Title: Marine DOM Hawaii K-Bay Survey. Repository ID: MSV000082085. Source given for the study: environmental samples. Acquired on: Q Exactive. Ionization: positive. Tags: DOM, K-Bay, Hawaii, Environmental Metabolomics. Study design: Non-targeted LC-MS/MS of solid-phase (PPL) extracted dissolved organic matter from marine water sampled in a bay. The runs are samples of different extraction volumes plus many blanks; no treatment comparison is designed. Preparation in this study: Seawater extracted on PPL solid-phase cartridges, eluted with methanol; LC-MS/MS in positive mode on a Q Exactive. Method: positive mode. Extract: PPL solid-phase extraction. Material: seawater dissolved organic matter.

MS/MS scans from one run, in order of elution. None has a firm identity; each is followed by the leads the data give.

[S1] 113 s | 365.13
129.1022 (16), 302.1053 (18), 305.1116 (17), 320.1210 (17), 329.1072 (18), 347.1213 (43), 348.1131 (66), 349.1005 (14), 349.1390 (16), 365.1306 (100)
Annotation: Formula: undetermined. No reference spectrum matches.

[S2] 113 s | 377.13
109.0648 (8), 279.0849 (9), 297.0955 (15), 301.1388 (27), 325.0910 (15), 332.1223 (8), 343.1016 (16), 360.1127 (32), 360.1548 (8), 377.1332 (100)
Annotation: Formula: undetermined. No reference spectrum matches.

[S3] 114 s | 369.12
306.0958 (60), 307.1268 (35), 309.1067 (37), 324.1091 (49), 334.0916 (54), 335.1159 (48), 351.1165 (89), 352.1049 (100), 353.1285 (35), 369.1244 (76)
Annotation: Reads as metal adduct ion. Confidence 0.52.

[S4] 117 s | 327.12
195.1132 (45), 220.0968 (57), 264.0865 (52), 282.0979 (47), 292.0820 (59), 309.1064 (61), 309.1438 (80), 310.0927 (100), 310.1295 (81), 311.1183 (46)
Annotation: Formula: undetermined. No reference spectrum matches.

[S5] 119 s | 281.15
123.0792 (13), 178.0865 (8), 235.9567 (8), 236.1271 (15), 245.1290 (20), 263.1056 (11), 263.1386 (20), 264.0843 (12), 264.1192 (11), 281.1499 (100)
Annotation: Formula: undetermined. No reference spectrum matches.

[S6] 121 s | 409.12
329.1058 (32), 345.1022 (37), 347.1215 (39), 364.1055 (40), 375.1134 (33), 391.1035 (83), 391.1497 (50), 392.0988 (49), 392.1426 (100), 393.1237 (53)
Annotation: Formula: undetermined. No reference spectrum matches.

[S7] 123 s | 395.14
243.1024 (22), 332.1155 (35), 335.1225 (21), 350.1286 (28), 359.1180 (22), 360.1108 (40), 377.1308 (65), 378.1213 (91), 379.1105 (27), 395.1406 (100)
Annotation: Formula: undetermined. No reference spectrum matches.

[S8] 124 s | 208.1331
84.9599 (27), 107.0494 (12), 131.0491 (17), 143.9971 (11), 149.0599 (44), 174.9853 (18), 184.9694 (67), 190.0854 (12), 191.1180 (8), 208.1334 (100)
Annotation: Small ions: 107.0494 C7H7O+. Formula: undetermined. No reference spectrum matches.

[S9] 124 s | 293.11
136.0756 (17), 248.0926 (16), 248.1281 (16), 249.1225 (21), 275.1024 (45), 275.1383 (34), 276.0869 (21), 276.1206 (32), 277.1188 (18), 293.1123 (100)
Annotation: Formula: undetermined. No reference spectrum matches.

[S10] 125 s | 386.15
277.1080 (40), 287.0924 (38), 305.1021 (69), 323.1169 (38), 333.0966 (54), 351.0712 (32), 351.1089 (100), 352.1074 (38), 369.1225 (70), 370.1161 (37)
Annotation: Formula: undetermined. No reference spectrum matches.

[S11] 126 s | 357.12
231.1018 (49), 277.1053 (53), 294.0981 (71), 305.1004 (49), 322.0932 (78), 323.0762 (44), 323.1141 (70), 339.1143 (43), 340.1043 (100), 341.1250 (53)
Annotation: Reads as calcium adduct ion (CaC13H23N3O6+). Confidence 0.64.

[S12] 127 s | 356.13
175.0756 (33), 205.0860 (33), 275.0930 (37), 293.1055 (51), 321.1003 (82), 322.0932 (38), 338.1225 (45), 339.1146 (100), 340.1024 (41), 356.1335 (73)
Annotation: Reads as metal adduct ion. Confidence 0.63.

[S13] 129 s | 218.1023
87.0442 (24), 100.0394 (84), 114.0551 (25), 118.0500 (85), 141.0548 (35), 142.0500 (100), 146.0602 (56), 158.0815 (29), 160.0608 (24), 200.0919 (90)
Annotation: Small ions: 158.0815 C7H12NO3+, 142.0500 C6H8NO3+, 141.0548 C7H9O3+, 118.0500 C4H8NO3+, 114.0551 C5H8NO2+, 100.0394 C4H6NO2+, 87.0442 C4H7O2+. Formula: undetermined. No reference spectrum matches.

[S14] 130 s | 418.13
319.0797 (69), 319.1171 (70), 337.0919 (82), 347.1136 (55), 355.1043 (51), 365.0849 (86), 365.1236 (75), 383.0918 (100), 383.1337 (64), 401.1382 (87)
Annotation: Formula: undetermined. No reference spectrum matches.

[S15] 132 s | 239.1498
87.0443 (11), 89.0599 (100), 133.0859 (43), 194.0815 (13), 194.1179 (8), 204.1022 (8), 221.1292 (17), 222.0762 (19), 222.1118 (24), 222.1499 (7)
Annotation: Small ions: 89.0599 C4H9O2+. Formula: undetermined. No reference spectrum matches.
